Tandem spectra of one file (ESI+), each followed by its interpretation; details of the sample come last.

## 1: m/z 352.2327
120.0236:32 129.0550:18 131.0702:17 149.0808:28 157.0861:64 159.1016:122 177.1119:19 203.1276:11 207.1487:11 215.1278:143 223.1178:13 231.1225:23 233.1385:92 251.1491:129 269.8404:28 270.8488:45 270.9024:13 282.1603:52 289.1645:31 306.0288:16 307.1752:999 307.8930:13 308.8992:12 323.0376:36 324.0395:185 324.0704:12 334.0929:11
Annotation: Mass differences fit C2H7N to 307.1752. Formula candidates: C16H34NO7+ (60% of fragment height). It comes off at 34.3 min.

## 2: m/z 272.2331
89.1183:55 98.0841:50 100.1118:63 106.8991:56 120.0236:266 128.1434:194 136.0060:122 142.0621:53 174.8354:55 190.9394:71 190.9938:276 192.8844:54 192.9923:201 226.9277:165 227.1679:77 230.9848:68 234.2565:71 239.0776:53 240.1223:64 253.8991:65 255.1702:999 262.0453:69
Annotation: Low-mass fragments fit 128.1434 C8H18N+, 100.1118 C6H14N+. It comes off at 35.0 min.

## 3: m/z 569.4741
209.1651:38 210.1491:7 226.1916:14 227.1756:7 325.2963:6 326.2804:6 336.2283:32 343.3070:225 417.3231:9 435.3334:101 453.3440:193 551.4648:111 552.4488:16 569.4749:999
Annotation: Ion C30H61N6O4+, likely [M+H]+ of C30H60N6O4; structure open. It comes off at 30.8 min.
Peak formulas, by exact mass: 209.1651 C12H21N2O+; 226.1916 C12H24N3O+; 336.2283 C20H32O4+•; 343.3070 C18H39N4O2+; 435.3334 C26H45NO4+•; 453.3440 C24H45N4O4+ (C6H16N2 lost); 551.4648 C30H59N6O3+ (H2O lost); 552.4488 C30H58N5O4+ (NH3 lost); 569.4749 C30H61N6O4+ (precursor)
Ranked candidates for C30H60N6O4 [M+H]+: NCCCCCCNC(=O)CCCCC(=O)NCCCCCCNC(=O)CCCCC(=O)NCCCCCCN (in silico), p=14%; none of these, p=86%

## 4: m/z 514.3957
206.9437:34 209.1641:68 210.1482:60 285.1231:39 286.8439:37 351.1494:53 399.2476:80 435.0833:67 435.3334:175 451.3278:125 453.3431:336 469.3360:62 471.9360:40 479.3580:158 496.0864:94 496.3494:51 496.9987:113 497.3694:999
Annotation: Mass differences fit NH3 to 497.3694, H2O + NH3 to 479.3580. It comes off at 34.7 min.

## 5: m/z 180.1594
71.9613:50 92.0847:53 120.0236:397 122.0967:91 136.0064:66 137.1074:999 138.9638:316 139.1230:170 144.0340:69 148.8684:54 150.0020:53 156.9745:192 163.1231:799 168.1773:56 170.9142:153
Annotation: Unassigned. It comes off at 35.5 min.

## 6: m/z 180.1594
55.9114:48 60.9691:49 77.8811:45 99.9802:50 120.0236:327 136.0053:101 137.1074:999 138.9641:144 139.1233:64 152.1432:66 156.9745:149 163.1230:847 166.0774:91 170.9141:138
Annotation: Not annotated. It comes off at 37.9 min.

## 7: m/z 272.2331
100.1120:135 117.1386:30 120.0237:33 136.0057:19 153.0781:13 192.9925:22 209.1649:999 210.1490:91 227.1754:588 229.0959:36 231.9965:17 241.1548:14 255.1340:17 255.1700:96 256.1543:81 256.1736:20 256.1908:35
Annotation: Mass differences fit C2H7N to 227.1754. Low-mass fragments fit 100.1120 C6H14N+. Formula candidates: C14H30N3O2+ (49% of fragment height). It comes off at 32.0 min.

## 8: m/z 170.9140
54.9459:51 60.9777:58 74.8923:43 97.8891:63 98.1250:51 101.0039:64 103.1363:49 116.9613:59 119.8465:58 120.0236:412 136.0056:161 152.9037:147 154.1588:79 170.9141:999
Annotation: Mass differences fit H2O to 152.9037. It comes off at 30.6 min.

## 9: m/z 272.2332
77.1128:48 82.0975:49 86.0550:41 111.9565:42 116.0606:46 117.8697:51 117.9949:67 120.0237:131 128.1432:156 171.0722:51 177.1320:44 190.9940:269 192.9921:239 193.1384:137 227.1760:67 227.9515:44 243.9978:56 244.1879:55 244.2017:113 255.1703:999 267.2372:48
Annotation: Mass differences fit C2H4 to 244.2017. Low-mass fragments fit 128.1432 C8H18N+. It comes off at 38.4 min.

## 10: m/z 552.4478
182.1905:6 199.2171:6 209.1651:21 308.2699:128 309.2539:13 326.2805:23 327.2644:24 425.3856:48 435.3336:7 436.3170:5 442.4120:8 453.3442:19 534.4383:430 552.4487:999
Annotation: Ion C30H58N5O4+, likely [M+H]+ of C30H57N5O4; structure open. It comes off at 37.1 min.
Peak formulas, by exact mass: 209.1651 C12H21N2O+; 308.2699 C18H34N3O+; 326.2805 C18H36N3O2+; 327.2644 C18H35N2O3+; 425.3856 C24H49N4O2+ (C6H9NO2 lost); 453.3442 C24H45N4O4+ (C6H13N lost); 534.4383 C30H56N5O3+ (H2O lost); 552.4487 C30H58N5O4+ (precursor)
Ranked candidates for C30H57N5O4 [M+H]+: O=C1CCCCC(=O)NCCCCCCNC(=O)CCCCC(=O)NCCCCCCNCCCCCCN1 (in silico), p=17%; none of these, p=83%

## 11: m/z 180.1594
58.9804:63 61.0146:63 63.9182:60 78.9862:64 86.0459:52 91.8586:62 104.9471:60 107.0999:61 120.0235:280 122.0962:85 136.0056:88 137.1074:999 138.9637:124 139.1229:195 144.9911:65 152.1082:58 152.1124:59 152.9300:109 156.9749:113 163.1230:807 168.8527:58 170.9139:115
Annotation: Not annotated. It comes off at 36.1 min.

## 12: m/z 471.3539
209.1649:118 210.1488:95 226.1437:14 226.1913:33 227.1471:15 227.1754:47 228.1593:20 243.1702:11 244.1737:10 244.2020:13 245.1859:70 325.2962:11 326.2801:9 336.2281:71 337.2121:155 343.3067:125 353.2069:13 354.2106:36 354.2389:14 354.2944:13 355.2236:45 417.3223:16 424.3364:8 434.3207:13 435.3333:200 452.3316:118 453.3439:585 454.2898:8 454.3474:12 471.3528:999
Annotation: [M+H]+ of C24H46N4O5, probably NCCCCCCNC(=O)CCCCC(=O)NCCCCCCNC(=O)CCCCC(=O)O. Class: Fatty Acyls. It comes off at 36.8 min.
Peak formulas, by exact mass: 209.1649 C12H21N2O+; 210.1488 C12H20NO2+; 226.1913 C12H24N3O+; 227.1754 C12H23N2O2+ from *C(=O)CCCCC(=O)NCCCCCCN; 245.1859 C12H25N2O3+ from *NCCCCCCNC(=O)CCCCC(=O)O; 336.2281 C20H32O4+•; 343.3067 C18H39N4O2+ from *NCCCCCCNC(=O)CCCCC(=O)NCCCCCCN; 355.2236 C18H31N2O5+ from *C(=O)CCCCC(=O)NCCCCCCNC(=O)CCCCC(=O)O; 435.3333 C24H43N4O3+ (2 H2O lost); 453.3439 C24H45N4O4+ (H2O lost); 471.3528 C24H47N4O5+ (precursor)
Ranked candidates for C24H46N4O5 [M+H]+: NCCCCCCNC(=O)CCCCC(=O)NCCCCCCNC(=O)CCCCC(=O)O, p=74%; none of these, p=26%

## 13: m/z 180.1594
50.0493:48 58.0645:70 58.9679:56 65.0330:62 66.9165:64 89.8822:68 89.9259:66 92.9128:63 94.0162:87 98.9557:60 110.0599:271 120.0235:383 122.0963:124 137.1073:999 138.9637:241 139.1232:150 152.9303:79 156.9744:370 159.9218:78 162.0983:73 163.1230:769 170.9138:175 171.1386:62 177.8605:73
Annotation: No confident match or formula. It comes off at 35.0 min.

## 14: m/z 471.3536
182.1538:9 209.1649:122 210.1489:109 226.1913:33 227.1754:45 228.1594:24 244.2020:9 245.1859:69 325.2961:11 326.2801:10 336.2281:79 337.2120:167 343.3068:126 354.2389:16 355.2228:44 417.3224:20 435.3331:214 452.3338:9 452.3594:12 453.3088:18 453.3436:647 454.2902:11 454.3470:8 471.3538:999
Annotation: [M+H]+ of C24H46N4O5, probably NCCCCCCNC(=O)CCCCC(=O)NCCCCCCNC(=O)CCCCC(=O)O. Class: Fatty Acyls. It comes off at 35.6 min.
Peak formulas, by exact mass: 209.1649 C12H21N2O+; 210.1489 C12H20NO2+; 226.1913 C12H24N3O+; 227.1754 C12H23N2O2+ from *C(=O)CCCCC(=O)NCCCCCCN; 245.1859 C12H25N2O3+ from *NCCCCCCNC(=O)CCCCC(=O)O; 336.2281 C20H32O4+•; 343.3068 C18H39N4O2+ from *NCCCCCCNC(=O)CCCCC(=O)NCCCCCCN; 355.2228 C18H31N2O5+ from *C(=O)CCCCC(=O)NCCCCCCNC(=O)CCCCC(=O)O; 435.3331 C24H43N4O3+ (2 H2O lost); 453.3436 C24H45N4O4+ (H2O lost); 471.3538 C24H47N4O5+ (precursor)
Ranked candidates for C24H46N4O5 [M+H]+: NCCCCCCNC(=O)CCCCC(=O)NCCCCCCNC(=O)CCCCC(=O)O, p=75%; none of these, p=25%

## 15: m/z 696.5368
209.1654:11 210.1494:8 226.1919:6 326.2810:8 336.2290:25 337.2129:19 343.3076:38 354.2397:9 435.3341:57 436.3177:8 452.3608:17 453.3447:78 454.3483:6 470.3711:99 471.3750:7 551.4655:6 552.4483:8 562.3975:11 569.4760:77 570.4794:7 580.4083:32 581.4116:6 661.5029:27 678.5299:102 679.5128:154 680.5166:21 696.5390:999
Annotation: Ion C36H70N7O6+, likely [M+H]+ of C36H69N7O6; structure open. It comes off at 38.4 min.
Peak formulas, by exact mass: 209.1654 C12H21N2O+; 210.1494 C12H20NO2+; 326.2810 C18H36N3O2+; 336.2290 C18H30N3O3+; 343.3076 C18H39N4O2+; 435.3341 C24H43N4O3+; 436.3177 C24H42N3O4+; 452.3608 C24H46N5O3+; 453.3447 C24H45N4O4+; 470.3711 C24H48N5O4+; 552.4483 C30H58N5O4+ (C6H12N2O2 lost); 580.4083 C30H54N5O6+ (C6H16N2 lost); 661.5029 C36H65N6O5+ (H2O + NH3 lost); 678.5299 C36H68N7O5+ (H2O lost); 679.5128 C36H67N6O6+ (NH3 lost); 696.5390 C36H70N7O6+ (precursor)

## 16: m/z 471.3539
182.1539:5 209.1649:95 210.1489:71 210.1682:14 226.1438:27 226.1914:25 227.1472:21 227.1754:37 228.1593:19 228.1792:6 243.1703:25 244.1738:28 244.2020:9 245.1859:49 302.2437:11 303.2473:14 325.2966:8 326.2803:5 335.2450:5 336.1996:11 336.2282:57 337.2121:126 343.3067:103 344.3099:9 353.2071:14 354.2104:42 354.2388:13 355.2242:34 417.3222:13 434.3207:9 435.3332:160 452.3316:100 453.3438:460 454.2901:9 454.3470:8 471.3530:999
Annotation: [M+H]+ of C24H46N4O5, probably NCCCCCCNC(=O)CCCCC(=O)NCCCCCCNC(=O)CCCCC(=O)O. Class: Fatty Acyls. It comes off at 36.2 min.
Peak formulas, by exact mass: 209.1649 C12H21N2O+; 210.1489 C12H20NO2+; 226.1438 C12H20NO3+; 226.1914 C12H24N3O+; 227.1754 C12H23N2O2+ from *C(=O)CCCCC(=O)NCCCCCCN; 228.1593 C12H22NO3+ from *CCCCCCNC(=O)CCCCC(=O)O; 243.1703 C12H23N2O3+ from *NCCCCCCNC(=O)CCCCC(=O)O; 245.1859 C12H25N2O3+ from *NCCCCCCNC(=O)CCCCC(=O)O; 336.2282 C20H32O4+•; 343.3067 C18H39N4O2+ from *NCCCCCCNC(=O)CCCCC(=O)NCCCCCCN; 355.2242 C18H31N2O5+ from *C(=O)CCCCC(=O)NCCCCCCNC(=O)CCCCC(=O)O; 435.3332 C24H43N4O3+ (2 H2O lost); 453.3438 C24H45N4O4+ (H2O lost); 471.3530 C24H47N4O5+ (precursor)
Ranked candidates for C24H46N4O5 [M+H]+: NCCCCCCNC(=O)CCCCC(=O)NCCCCCCNC(=O)CCCCC(=O)O, p=74%; none of these, p=26%

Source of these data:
Source given for the study: environmental samples
Instrument: LTQ Orbitrap Velos Pro
Material: stream water
Microcosm type: biotic
Setting: Alex Branch stream
Treatment: DBNPA biocide
Health: hydraulic fracturing impacted
Time: day 0
Study: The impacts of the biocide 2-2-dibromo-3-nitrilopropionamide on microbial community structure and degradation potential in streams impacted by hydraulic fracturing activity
